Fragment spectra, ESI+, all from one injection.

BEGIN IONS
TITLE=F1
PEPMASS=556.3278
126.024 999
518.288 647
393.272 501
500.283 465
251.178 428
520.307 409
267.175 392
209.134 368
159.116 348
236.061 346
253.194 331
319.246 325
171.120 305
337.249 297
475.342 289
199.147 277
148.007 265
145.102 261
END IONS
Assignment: Ion formula probably C29H50NO7S+. Confidence 0.52. tR 4.5 min.
Peaks:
- m/z 145.102 C11H13+
- m/z 148.007 C4H6NO3S+
- m/z 159.116 C12H15+
- m/z 171.120 C10H19S+
- m/z 209.134 C16H17+
- m/z 236.061 C8H14NO5S+
- m/z 251.178 C19H23+
- m/z 253.194 C19H25+
- m/z 267.175 C19H23O+
- m/z 319.246 C21H35S+
- m/z 475.342 C29H47O5+ (loss of H3NO2S)
- m/z 520.307 C29H46NO5S+ (loss of 2 H2O)

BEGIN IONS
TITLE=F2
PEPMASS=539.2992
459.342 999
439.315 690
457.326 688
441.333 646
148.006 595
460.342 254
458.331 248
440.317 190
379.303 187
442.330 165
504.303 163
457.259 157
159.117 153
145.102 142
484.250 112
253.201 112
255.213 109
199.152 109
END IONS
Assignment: Ion C27H48NaO7S+, likely [M+Na]+ of C27H48O7S; structure open. Confidence 0.88. tR 5.4 min.
Peaks:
- m/z 145.102 C11H13+
- m/z 159.117 C12H15+
- m/z 199.152 C12H23S+
- m/z 441.333 C27H46NaO3+ (loss of H2O4S)
- m/z 459.342 C27H48NaO4+ (loss of SO3)

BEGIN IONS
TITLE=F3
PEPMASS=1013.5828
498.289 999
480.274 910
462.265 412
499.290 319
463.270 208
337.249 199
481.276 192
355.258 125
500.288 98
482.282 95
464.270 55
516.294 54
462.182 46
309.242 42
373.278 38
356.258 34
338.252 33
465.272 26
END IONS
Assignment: Ion formula probably C52H89N2O13S2+. This ion alone may not settle the call. Confidence 0.77. tR 4.2 min.
Peaks:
- m/z 309.242 C19H33O3+
- m/z 337.249 C19H33N2O3+
- m/z 355.258 C19H35N2O4+

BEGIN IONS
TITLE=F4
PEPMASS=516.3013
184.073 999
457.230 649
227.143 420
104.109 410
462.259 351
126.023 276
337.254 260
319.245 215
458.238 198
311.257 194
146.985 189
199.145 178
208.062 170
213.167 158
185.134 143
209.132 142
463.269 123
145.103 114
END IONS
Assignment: Precursor loses C3H9N to 457.230. No confident formula. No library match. tR 5.6 min.

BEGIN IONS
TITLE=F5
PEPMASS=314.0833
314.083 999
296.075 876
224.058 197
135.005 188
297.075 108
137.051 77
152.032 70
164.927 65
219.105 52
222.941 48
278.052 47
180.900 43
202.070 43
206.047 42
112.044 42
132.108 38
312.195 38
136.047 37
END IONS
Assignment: Ion formula probably C11H17NNaO8+. Confidence 0.70. tR 0.3 min.
Peaks:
- m/z 135.005 C5H4NaO3+ (loss of C6H13NO5)
- m/z 152.032 C5H7NNaO3+ (loss of C6H10O5)
- m/z 224.058 C10H10NO5+ (loss of CH7NaO3)
- m/z 296.075 C11H15NNaO7+ (loss of H2O)
- m/z 314.083 precursor

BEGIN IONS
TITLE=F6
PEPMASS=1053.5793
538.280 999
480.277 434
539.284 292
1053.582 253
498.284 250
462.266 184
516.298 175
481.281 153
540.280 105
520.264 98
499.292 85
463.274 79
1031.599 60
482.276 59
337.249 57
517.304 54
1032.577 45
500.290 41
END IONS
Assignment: Ion formula probably C52H90N2NaO14S2+. tR 4.3 min.

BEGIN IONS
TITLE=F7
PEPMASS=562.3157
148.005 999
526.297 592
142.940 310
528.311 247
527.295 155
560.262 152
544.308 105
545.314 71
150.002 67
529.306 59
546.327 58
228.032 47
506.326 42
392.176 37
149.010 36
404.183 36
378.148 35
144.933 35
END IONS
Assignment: Ion formula probably C29H49NNaO6S+. Class: Steroids and steroid derivatives. Confidence 0.67. tR 5.5 min.
Peaks:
- m/z 142.940 C2NaO4S+
- m/z 148.005 C2H7NNaO3S+
- m/z 506.326 C27H49NNaO4S+ (loss of C2O2)
- m/z 544.308 C29H47NNaO5S+ (loss of H2O)
Possible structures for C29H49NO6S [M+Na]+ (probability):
- CCC1C(=O)C2C3CCC(C(C)CC(C)C(=O)NCCS(=O)(=O)O)C3(C)CCC2C2(C)CCC(O)CC12: 7%
- CC(C=CCC(C)C1CCC2C3C(O)CC4CC(O)CCC4(C)C3CCC12C)C(=O)NCCS(=O)(=O)O (in silico): 6%
- not listed: 87%

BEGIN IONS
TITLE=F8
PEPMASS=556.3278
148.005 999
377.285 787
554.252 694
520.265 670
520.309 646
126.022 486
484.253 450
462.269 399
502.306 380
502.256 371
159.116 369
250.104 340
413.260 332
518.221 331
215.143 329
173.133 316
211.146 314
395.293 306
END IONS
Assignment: Ion formula probably C29H50NO7S+. Class: Steroids and steroid derivatives. Confidence 0.78. tR 4.4 min.
Peaks:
- m/z 126.022 C2H8NO3S+
- m/z 173.133 C13H17+
- m/z 215.143 C15H19O+
- m/z 395.293 C27H39O2+ (loss of C2H11NO5S)
- m/z 413.260 C19H41O7S+ (loss of C10H9N)
- m/z 462.269 C26H40NO4S+ (loss of C3H10O3)
- m/z 484.253 C25H40O7S+•
- m/z 520.309 C29H46NO5S+ (loss of 2 H2O)

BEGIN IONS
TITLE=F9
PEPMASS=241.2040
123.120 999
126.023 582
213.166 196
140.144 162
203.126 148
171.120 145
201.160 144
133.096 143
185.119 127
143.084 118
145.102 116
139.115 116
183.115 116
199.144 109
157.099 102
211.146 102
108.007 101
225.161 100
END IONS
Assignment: Small ions: 140.144 C9H18N+. No confident formula. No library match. tR 4.1 min.

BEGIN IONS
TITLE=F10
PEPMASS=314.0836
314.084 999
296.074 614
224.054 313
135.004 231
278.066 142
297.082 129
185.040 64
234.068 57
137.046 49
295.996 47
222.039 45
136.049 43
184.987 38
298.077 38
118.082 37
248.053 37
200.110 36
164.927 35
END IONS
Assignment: Ion formula probably C11H17NNaO8+. A better scan would help confirm this. Confidence 0.69. tR 0.3 min.
Peaks:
- m/z 224.054 C8H11NNaO5+ (loss of C3H6O3)
- m/z 296.074 C11H15NNaO7+ (loss of H2O)
- m/z 297.082 C11H16NNaO7+•
- m/z 314.084 precursor

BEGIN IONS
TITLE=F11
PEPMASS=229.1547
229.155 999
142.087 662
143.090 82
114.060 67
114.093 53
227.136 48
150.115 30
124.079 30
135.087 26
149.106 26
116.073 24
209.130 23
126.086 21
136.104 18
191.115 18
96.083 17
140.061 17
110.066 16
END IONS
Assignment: [M+H]+ of C11H20N2O3; best candidate, uncertain: Tmap, CC(C(=O)N1CCCC1C(=O)[O-])[N+](C)(C)C. A better scan would help confirm this. Confidence 0.67. tR 0.4 min.
Peaks:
- m/z 114.093 C6H12NO+ (loss of C5H9NO2)
- m/z 142.087 C7H12NO2+ (loss of C4H9NO)
- m/z 229.155 precursor
Possible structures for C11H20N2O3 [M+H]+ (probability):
- Tmap, CC(C(=O)N1CCCC1C(=O)[O-])[N+](C)(C)C: 67%
- not listed: 33%

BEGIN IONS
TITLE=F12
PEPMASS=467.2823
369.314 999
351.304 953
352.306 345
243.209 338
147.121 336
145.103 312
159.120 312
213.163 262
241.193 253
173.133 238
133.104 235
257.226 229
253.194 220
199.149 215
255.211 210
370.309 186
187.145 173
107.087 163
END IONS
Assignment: Ion C26H43O5S+, likely [M+H-2H2O]+ of C26H46O7S; structure open. Confidence 0.80. tR 5.1 min.
Peaks:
- m/z 133.104 C7H17S+
- m/z 145.103 C11H13+
- m/z 147.121 C8H19S+
- m/z 159.120 C9H19S+
- m/z 173.133 C13H17+
- m/z 199.149 C15H19+
- m/z 213.163 C16H21+
- m/z 243.209 C18H27+
- m/z 253.194 C19H25+
- m/z 255.211 C19H27+
- m/z 257.226 C19H29+
- m/z 369.314 C26H41O+ (loss of H2O4S)

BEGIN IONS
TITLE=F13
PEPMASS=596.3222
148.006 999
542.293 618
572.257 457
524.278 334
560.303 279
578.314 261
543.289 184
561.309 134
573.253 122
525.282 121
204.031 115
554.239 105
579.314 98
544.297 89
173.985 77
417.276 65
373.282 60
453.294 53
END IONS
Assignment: Ion C29H51NNaO8S+, likely [M+Na]+ of C29H51NO8S; structure open. Class: Steroids and steroid derivatives. Confidence 0.74. tR 4.4 min.
Peaks:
- m/z 148.006 C4H6NO3S+
- m/z 578.314 C29H49NNaO7S+ (loss of H2O)

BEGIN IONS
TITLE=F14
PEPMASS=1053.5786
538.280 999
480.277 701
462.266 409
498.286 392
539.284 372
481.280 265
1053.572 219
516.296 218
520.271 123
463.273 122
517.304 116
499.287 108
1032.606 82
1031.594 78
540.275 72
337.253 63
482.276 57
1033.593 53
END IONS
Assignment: The ion is C52H90N2NaO14S2+. Class: Steroids and steroid derivatives. Confidence 1.00. tR 4.2 min.

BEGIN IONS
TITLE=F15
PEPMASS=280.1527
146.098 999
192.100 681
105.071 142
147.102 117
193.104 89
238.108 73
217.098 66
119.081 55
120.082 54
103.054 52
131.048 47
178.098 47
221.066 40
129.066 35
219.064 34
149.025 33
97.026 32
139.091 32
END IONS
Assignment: Small ions: 119.081 C4H11N2O2+, 103.054 C8H7+. No confident formula. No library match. tR 3.5 min.

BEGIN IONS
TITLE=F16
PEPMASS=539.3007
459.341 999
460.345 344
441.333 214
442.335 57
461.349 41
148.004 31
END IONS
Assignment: The ion is C27H48NaO7S+. A better scan would help confirm this. tR 5.4 min.

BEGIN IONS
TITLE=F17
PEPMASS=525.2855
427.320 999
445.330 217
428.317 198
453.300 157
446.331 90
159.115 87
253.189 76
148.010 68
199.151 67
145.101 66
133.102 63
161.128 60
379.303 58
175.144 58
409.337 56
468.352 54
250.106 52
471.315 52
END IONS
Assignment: Ion formula probably C26H46NaO7S+. A better scan would help confirm this. Confidence 0.80. tR 5.2 min.
Peaks:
- m/z 133.102 C10H13+
- m/z 145.101 C11H13+
- m/z 199.151 C12H23S+
- m/z 427.320 C26H44NaO3+ (loss of H2O4S)
- m/z 445.330 C26H46NaO4+ (loss of SO3)
- m/z 453.300 C24H46NaO4S+ (loss of C2O3)

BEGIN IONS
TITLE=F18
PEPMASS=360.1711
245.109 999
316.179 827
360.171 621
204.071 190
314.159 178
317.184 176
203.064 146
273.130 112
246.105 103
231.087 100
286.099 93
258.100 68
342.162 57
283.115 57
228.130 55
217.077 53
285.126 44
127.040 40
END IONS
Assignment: [M+H]+ of C19H22FN3O3; best candidate, uncertain: Enrofloxacin, CCN1CCN(c2cc3c(cc2F)c(=O)c(C(=O)O)cn3C2CC2)CC1. tR 3.0 min.

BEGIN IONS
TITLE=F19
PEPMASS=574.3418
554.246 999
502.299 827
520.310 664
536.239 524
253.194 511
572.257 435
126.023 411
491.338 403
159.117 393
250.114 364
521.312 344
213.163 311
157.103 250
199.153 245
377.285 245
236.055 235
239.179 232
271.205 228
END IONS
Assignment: The ion is C29H52NO8S+. Class: Steroids and steroid derivatives. Confidence 0.97. tR 4.5 min.
Peaks:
- m/z 126.023 C2H8NO3S+
- m/z 157.103 C12H13+
- m/z 159.117 C12H15+
- m/z 199.153 C12H23S+
- m/z 213.163 C16H21+
- m/z 239.179 C18H23+
- m/z 253.194 C19H25+
- m/z 271.205 C19H27O+
- m/z 502.299 C29H44NO4S+ (loss of H8O4)
- m/z 520.310 C29H46NO5S+ (loss of 3 H2O)
- m/z 521.312 C26H49O8S+ (loss of C3H3N)

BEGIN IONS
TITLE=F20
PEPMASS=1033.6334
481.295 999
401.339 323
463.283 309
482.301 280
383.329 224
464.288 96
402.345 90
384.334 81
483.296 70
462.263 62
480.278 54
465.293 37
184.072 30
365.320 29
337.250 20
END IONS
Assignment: Ion formula probably C54H97O14S2+. Class: Steroids and steroid derivatives. Confidence 0.83. tR 5.4 min.
Peaks:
- m/z 383.329 C27H43O+
- m/z 463.283 C30H39O4+

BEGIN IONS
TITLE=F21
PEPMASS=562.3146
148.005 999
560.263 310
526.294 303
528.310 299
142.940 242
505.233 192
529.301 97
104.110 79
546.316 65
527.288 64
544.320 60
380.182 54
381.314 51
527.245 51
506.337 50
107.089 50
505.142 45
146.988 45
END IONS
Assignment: Ion formula probably C29H49NNaO6S+. Confidence 0.79. tR 5.5 min.
Peaks:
- m/z 142.940 C2NaO4S+
- m/z 146.988 C6H4NaOS+

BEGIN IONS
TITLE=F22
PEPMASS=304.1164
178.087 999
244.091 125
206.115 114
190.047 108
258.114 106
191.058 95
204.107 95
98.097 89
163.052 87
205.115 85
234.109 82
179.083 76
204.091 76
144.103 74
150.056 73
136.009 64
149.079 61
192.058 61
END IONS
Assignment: Ion C16H18NO5+, likely [M+H]+ of C16H17NO5; structure open. A better scan would help confirm this. Confidence 0.71. tR 2.2 min.
Peaks:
- m/z 98.097 C6H12N+
- m/z 150.056 C8H8NO2+ (loss of C8H10O3)
- m/z 178.087 C10H12NO2+ (loss of C6H6O3)
- m/z 258.114 C15H16NO3+ (loss of CH2O2)

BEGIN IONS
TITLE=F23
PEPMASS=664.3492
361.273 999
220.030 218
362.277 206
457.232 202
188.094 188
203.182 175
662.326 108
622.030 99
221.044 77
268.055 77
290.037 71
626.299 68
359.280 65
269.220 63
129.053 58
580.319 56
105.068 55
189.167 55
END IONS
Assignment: Ion C31H55NO12P+, likely [M+H]+ of C31H54NO12P; structure open. A better scan would help confirm this. Confidence 0.73. tR 5.6 min.
Peaks:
- m/z 359.280 C20H39O5+
- m/z 361.273 C23H37O3+
Possible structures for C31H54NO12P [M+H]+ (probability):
- CCCCCC=CCC=CCC=CCC=CCCCC(=O)OC(CO)COP(=O)(O)OCCNCC1(O)OCC(O)C(O)C1O (in silico): 9%
- CCCCCC=CCC=CCC=CCC=CCCCC(=O)OCC(O)COP(=O)(O)OCCNCC1(O)OCC(O)C(O)C1O (in silico): 5%
- not listed: 86%

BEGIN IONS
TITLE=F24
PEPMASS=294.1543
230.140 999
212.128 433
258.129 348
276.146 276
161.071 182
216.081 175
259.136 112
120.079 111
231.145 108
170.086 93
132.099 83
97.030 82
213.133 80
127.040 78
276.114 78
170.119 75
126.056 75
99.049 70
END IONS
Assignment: Tentatively CC(C)CC(NC(C=O)C(O)C(O)C(O)CO)C(=O)O or a related isomer (C12H23NO7, [M+H]+). Confidence 0.56. tR 0.5 min.
Peaks:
- m/z 97.030 C5H5O2+ (loss of C7H19NO5)
- m/z 126.056 C6H8NO2+ (loss of C6H16O5)
- m/z 127.040 C6H7O3+ (loss of C6H17NO4)
- m/z 170.119 C9H16NO2+ (loss of C3H8O5)
- m/z 212.128 C11H18NO3+ (loss of CH6O4)
- m/z 230.140 C11H20NO4+ (loss of CH2O2 + H2O)
- m/z 276.146 C12H22NO6+ (loss of H2O)
Possible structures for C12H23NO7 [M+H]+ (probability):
- CC(C)CC(NC(C=O)C(O)C(O)C(O)CO)C(=O)O: 24%
- not listed: 76%

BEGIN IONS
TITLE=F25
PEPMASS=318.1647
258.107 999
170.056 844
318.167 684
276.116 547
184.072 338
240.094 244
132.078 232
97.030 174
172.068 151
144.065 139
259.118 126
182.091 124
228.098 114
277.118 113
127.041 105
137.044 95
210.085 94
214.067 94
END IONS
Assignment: Small ions: 144.065 C6H10NO3+. No confident formula. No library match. tR 0.6 min.

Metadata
Source given for the study: animalia
Mass spectrometer: maXis
Preparation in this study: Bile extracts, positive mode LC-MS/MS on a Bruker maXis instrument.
Run details: method: positive mode LC-MS/MS, maXis; material: bile
Project: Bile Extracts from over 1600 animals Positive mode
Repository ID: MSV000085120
